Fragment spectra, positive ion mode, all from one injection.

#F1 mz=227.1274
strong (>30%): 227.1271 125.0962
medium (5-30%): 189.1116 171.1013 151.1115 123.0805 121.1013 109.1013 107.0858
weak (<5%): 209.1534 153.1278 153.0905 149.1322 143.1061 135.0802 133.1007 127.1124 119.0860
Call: Low-mass fragments fit 171.1013 C9H15O3+, 153.1278 C10H17O+, 151.1115 C10H15O+, 149.1322 C11H17+, 135.0802 C9H11O+, 133.1007 C10H13+, 125.0962 C8H13O+, 123.0805 C8H11O+, 119.0860 C9H11+, 109.1013 C8H13+, 107.0858 C8H11+. No formula scored well. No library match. It comes off at 7.2 min.

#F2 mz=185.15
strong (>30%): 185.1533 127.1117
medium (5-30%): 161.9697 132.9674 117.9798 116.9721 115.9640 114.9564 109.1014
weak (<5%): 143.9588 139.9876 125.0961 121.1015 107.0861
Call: No formula scored well. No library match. It comes off at 7.2 min.

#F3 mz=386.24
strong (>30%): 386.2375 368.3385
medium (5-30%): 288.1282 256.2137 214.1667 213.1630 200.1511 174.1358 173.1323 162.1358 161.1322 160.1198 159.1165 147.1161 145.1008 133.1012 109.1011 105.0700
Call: Low-mass fragments fit 173.1323 C13H17+, 161.1322 C12H17+, 159.1165 C12H15+, 147.1161 C11H15+, 145.1008 C11H13+, 133.1012 C10H13+, 109.1011 C8H13+, 105.0700 C8H9+. No formula scored well. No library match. It comes off at 7.2 min.

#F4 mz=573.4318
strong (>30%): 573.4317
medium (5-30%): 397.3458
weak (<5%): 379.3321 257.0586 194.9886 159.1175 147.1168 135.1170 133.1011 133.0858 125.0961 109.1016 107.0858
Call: Low-mass fragments fit 147.1168 C11H15+, 135.1170 C10H15+, 133.1011 C10H13+, 133.0858 C6H13O3+, 125.0961 C8H13O+, 109.1016 C8H13+, 107.0858 C8H11+. No formula scored well. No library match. It comes off at 7.2 min.

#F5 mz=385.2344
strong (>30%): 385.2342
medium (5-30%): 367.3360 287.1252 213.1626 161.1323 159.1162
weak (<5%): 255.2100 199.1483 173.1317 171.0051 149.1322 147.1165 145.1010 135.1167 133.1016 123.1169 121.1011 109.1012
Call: Low-mass fragments fit 173.1317 C13H17+, 161.1323 C12H17+, 159.1162 C12H15+, 149.1322 C11H17+, 147.1165 C11H15+, 145.1010 C11H13+, 135.1167 C10H15+, 133.1016 C10H13+, 123.1169 C9H15+, 109.1012 C8H13+. No formula scored well. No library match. It comes off at 7.2 min.

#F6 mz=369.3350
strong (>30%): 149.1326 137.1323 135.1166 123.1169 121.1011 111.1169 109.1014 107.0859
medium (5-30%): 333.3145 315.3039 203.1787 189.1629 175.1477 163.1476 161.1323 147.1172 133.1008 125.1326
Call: Low-mass fragments fit 163.1476 C12H19+, 161.1323 C12H17+, 149.1326 C11H17+, 147.1172 C11H15+, 137.1323 C10H17+, 135.1166 C10H15+, 133.1008 C10H13+, 125.1326 C9H17+, 123.1169 C9H15+, 111.1169 C8H15+, 109.1014 C8H13+, 107.0859 C8H11+. No formula scored well. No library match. It comes off at 7.3 min.

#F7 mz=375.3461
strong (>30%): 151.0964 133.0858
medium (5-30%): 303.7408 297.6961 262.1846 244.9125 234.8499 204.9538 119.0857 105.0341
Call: Low-mass fragments fit 133.0858 C6H13O3+, 119.0857 C9H11+. Often a marker: 133.0858 (polyethylene glycol unit); isomers are possible. No formula scored well. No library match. It comes off at 7.3 min.

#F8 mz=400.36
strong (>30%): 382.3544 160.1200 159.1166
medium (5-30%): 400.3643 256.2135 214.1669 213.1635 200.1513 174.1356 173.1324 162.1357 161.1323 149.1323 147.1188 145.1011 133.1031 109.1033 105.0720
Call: Low-mass fragments fit 173.1324 C13H17+, 161.1323 C12H17+, 159.1166 C12H15+, 149.1323 C11H17+, 145.1011 C11H13+. No formula scored well. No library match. It comes off at 7.4 min.

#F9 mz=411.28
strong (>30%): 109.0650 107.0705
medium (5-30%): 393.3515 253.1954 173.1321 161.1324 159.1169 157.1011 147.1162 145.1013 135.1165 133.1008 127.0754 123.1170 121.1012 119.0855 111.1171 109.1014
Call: Low-mass fragments fit 173.1321 C13H17+, 161.1324 C12H17+, 159.1169 C12H15+, 157.1011 C12H13+, 147.1162 C11H15+, 145.1013 C11H13+, 135.1165 C10H15+, 133.1008 C10H13+, 127.0754 C7H11O2+, 123.1170 C9H15+, 119.0855 C9H11+, 111.1171 C8H15+, 109.1014 C8H13+, 109.0650 C7H9O+, 107.0705 C4H11O3+. No formula scored well. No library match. It comes off at 7.4 min.

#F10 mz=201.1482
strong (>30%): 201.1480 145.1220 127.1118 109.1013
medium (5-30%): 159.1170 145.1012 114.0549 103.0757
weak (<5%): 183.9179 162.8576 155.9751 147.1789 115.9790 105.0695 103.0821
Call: Low-mass fragments fit 145.1220 C8H17O2+, 127.1118 C8H15O+, 109.1013 C8H13+, 103.0757 C5H11O2+. No formula scored well. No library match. It comes off at 7.4 min.

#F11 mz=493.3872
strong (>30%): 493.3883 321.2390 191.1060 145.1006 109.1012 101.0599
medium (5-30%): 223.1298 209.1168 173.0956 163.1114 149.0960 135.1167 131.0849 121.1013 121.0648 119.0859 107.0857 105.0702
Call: Low-mass fragments fit 149.0960 C10H13O+, 145.1006 C11H13+, 135.1167 C10H15+, 131.0849 C10H11+, 121.0648 C8H9O+, 119.0859 C9H11+, 109.1012 C8H13+, 107.0857 C8H11+, 105.0702 C8H9+, 101.0599 C5H9O2+. No formula scored well. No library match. It comes off at 7.5 min.

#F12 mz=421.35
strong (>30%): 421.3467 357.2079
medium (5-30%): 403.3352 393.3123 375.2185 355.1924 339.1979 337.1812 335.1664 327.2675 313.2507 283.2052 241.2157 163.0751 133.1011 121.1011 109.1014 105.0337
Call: Low-mass fragments fit 133.1011 C10H13+, 109.1014 C8H13+. No formula scored well. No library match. It comes off at 7.5 min.

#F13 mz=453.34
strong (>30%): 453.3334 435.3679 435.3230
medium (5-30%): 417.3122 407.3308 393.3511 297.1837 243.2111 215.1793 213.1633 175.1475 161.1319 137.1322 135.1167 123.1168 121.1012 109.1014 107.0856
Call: Low-mass fragments fit 161.1319 C12H17+, 137.1322 C10H17+, 135.1167 C10H15+, 123.1168 C9H15+, 109.1014 C8H13+, 107.0856 C8H11+. No formula scored well. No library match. It comes off at 7.5 min.

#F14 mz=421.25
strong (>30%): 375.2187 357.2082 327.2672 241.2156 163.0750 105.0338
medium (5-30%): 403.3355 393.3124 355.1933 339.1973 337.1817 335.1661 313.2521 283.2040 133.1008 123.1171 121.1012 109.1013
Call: Low-mass fragments fit 133.1008 C10H13+, 123.1171 C9H15+, 109.1013 C8H13+. No formula scored well. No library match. It comes off at 7.5 min.

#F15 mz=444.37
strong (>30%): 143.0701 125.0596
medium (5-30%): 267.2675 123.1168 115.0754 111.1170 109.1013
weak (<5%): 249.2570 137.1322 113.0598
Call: Low-mass fragments fit 143.0701 C7H11O3+, 125.0596 C7H9O2+, 123.1168 C9H15+, 115.0754 C6H11O2+, 111.1170 C8H15+, 109.1013 C8H13+. No formula scored well. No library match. It comes off at 7.5 min.

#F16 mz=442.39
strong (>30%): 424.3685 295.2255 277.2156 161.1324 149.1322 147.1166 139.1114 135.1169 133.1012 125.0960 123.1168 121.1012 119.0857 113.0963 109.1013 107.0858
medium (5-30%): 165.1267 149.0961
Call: Low-mass fragments fit 161.1324 C12H17+, 149.1322 C11H17+, 149.0961 C10H13O+, 147.1166 C11H15+, 139.1114 C9H15O+, 135.1169 C10H15+, 133.1012 C10H13+, 125.0960 C8H13O+, 123.1168 C9H15+, 119.0857 C9H11+, 113.0963 C7H13O+, 109.1013 C8H13+, 107.0858 C8H11+. No formula scored well. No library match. It comes off at 7.6 min.

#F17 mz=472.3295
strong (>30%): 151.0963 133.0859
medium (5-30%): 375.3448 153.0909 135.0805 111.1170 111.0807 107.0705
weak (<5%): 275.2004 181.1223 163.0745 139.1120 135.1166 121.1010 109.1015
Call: Low-mass fragments fit 135.0805 C9H11O+, 133.0859 C6H13O3+, 111.1170 C8H15+, 111.0807 C7H11O+, 107.0705 C4H11O3+. Often a marker: 133.0859 (polyethylene glycol unit); isomers are possible. No formula scored well. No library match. It comes off at 7.6 min.

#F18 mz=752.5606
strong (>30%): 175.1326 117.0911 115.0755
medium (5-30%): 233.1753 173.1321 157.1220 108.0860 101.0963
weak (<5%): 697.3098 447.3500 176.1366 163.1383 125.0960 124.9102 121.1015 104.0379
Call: Low-mass fragments fit 173.1321 C13H17+, 157.1220 C9H17O2+, 117.0911 C6H13O2+, 115.0755 C6H11O2+, 101.0963 C6H13O+. No formula scored well. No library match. It comes off at 7.6 min.

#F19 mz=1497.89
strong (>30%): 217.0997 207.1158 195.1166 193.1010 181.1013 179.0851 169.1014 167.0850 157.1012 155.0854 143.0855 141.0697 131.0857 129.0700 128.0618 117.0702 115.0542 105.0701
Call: Low-mass fragments fit 169.1014 C13H13+, 157.1012 C12H13+, 155.0854 C12H11+, 143.0855 C11H11+, 141.0697 C11H9+, 131.0857 C10H11+, 129.0700 C10H9+, 117.0702 C9H9+, 115.0542 C9H7+, 105.0701 C8H9+. No formula scored well. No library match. It comes off at 7.7 min.

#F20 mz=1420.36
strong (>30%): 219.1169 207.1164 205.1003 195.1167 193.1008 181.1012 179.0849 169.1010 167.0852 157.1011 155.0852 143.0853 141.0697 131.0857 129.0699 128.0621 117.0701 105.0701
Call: Low-mass fragments fit 169.1010 C13H13+, 157.1011 C12H13+, 155.0852 C12H11+, 143.0853 C11H11+, 141.0697 C11H9+, 131.0857 C10H11+, 129.0699 C10H9+, 117.0701 C9H9+, 105.0701 C8H9+. No formula scored well. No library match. It comes off at 7.7 min.

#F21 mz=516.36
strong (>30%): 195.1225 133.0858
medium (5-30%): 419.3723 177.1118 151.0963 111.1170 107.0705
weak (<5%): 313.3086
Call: Low-mass fragments fit 133.0858 C6H13O3+, 111.1170 C8H15+, 107.0705 C4H11O3+. Often a marker: 133.0858 (polyethylene glycol unit); isomers are possible. No formula scored well. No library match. It comes off at 7.7 min.

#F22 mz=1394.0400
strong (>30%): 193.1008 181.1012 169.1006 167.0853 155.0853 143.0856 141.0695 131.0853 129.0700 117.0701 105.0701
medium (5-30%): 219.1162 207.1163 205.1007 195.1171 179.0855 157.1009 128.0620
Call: Low-mass fragments fit 169.1006 C13H13+, 157.1009 C12H13+, 155.0853 C12H11+, 143.0856 C11H11+, 141.0695 C11H9+, 131.0853 C10H11+, 129.0700 C10H9+, 117.0701 C9H9+, 105.0701 C8H9+. No formula scored well. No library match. It comes off at 7.7 min.

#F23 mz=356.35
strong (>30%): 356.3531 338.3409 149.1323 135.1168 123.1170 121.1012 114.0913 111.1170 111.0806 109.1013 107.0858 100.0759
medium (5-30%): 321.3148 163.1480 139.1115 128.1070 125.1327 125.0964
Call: Low-mass fragments fit 149.1323 C11H17+, 139.1115 C9H15O+, 135.1168 C10H15+, 128.1070 C7H14NO+, 125.1327 C9H17+, 125.0964 C8H13O+, 123.1170 C9H15+, 114.0913 C6H12NO+, 111.1170 C8H15+, 111.0806 C7H11O+, 109.1013 C8H13+, 107.0858 C8H11+, 100.0759 C5H10NO+. No formula scored well. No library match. It comes off at 7.7 min.

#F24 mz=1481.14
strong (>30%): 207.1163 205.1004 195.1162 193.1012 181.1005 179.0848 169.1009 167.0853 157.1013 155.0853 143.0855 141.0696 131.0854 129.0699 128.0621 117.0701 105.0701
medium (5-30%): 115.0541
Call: Low-mass fragments fit 169.1009 C13H13+, 157.1013 C12H13+, 155.0853 C12H11+, 143.0855 C11H11+, 141.0696 C11H9+, 131.0854 C10H11+, 129.0699 C10H9+, 117.0701 C9H9+, 115.0541 C9H7+, 105.0701 C8H9+. No formula scored well. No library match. It comes off at 7.7 min.

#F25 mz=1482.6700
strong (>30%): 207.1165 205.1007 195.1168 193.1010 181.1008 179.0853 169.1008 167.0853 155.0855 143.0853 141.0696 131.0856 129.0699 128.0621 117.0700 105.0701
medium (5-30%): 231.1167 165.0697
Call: Low-mass fragments fit 169.1008 C13H13+, 155.0855 C12H11+, 143.0853 C11H11+, 141.0696 C11H9+, 131.0856 C10H11+, 129.0699 C10H9+, 117.0700 C9H9+, 105.0701 C8H9+. No formula scored well. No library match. It comes off at 7.7 min.

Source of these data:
Listed for the study as a whole: Homo sapiens, Felis catus
MS platform: qExactive
Method: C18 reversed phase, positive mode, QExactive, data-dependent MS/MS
Extract: 70% methanol swab extract
Dataset: Fermentation Festival Samples GNPS
